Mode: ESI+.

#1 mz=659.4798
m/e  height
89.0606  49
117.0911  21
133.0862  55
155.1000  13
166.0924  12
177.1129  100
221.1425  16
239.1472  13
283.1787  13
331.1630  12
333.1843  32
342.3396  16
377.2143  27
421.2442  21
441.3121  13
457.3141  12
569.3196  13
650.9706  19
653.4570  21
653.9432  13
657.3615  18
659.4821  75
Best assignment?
By mass alone: 89.0606 C4H9O2+. No formula scored well. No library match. Elutes at 8.0 min.

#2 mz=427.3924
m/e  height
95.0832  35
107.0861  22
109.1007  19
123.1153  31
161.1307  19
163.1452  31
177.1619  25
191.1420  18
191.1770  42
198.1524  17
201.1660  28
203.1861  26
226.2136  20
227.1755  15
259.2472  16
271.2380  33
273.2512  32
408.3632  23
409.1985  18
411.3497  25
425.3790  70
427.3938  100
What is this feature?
Composition C30H51O+; not identified further. Some main peaks are unassigned, so the spectrum may be mixed. Elutes at 8.5 min.

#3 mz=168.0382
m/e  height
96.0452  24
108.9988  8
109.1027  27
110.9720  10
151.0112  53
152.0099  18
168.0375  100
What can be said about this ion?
Neutral losses: NH3 to 151.0112. No formula scored well. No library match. Elutes at 9.8 min.

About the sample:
Source: Homo sapiens
Instrument: maXis
Preparation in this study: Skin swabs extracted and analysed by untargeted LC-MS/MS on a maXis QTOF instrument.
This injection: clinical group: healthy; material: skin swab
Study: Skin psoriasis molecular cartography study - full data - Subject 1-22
